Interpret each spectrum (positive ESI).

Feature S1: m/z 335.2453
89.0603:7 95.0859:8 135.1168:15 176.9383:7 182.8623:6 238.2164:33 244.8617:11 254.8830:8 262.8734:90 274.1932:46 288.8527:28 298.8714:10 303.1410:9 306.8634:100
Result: By mass alone: 135.1168 C10H15+, 95.0859 C7H11+, 89.0603 C4H9O2+. Elutes at 54.8 min.

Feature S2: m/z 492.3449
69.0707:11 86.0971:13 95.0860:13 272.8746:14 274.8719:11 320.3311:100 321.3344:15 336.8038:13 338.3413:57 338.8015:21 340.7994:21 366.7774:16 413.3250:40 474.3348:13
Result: Probably LPE O-20:2, C25H50NO6P, as [M+H]+. Elutes at 54.8 min.

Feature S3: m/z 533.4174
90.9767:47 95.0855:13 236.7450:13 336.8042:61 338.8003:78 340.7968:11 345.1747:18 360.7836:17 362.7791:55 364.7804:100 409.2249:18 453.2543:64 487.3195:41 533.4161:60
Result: The ion is C31H58NaO5+. A better scan would help confirm this. Elutes at 54.8 min.

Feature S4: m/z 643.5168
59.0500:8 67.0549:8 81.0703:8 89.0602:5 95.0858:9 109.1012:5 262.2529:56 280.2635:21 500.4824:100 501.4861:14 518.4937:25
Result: Tentatively CCCCCCCCCC=CCCC=CC(O)C(COP(=O)(O)CCN)NC(=O)CCCCCCCCCCCCCCC or a related isomer (C36H71N2O5P, [M+H]+). Class: Sphingolipids. Estimated probability 0.52. Elutes at 54.9 min.
Structure candidates for C36H71N2O5P [M+H]+, most likely first: CCCCCCCCCC=CCCC=CC(O)C(COP(=O)(O)CCN)NC(=O)CCCCCCCCCCCCCCC, p=0.38; something else, p=0.62
Peaks: 518.4937 C34H64NO2+; 500.4824 C34H62NO+; 280.2635 C18H34NO+; 262.2529 C18H32N+; 109.1012 C8H13+; 95.0858 C7H11+; 81.0703 C6H9+; 67.0549 C5H7+; 59.0500 C3H7O+

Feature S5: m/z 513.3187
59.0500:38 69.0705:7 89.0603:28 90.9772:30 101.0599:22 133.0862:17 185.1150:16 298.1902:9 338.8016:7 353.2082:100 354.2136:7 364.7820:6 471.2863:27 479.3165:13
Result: By mass alone: 133.0862 C6H13O3+, 101.0599 C5H9O2+, 89.0603 C4H9O2+, 69.0705 C5H9+. Elutes at 54.9 min.

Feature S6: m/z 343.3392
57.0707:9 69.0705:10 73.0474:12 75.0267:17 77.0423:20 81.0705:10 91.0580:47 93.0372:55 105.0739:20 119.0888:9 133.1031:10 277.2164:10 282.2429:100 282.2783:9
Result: By mass alone: 81.0705 C6H9+, 69.0705 C5H9+. Elutes at 54.9 min.

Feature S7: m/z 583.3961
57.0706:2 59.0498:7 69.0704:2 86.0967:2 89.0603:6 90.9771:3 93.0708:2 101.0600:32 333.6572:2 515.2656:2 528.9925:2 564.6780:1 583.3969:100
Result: By mass alone: 101.0600 C5H9O2+, 89.0603 C4H9O2+, 86.0967 C5H12N+, 69.0704 C5H9+, 59.0498 C3H7O+. Elutes at 54.9 min.

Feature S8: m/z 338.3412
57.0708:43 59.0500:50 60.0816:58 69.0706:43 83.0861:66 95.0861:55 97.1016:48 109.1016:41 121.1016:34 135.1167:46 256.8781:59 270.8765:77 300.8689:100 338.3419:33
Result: The ion is C22H44NO+. Possibly formed in the source. Estimated probability 0.99. Elutes at 54.9 min.
Peaks: 338.3419 C22H44NO+ (precursor); 135.1167 C10H15+; 121.1016 C9H13+; 109.1016 C8H13+; 97.1016 C7H13+; 95.0861 C7H11+; 83.0861 C6H11+; 69.0706 C5H9+; 60.0816 C3H10N+; 59.0500 C3H7O+; 57.0708 C4H9+

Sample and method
Source: Bathymodiolus puteoserpentis
Acquired on: Q Exactive
Preparation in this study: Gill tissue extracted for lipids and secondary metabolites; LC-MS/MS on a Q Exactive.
Material: gill tissue
Study: Bathymodiolus comp
Keywords: metabolomics
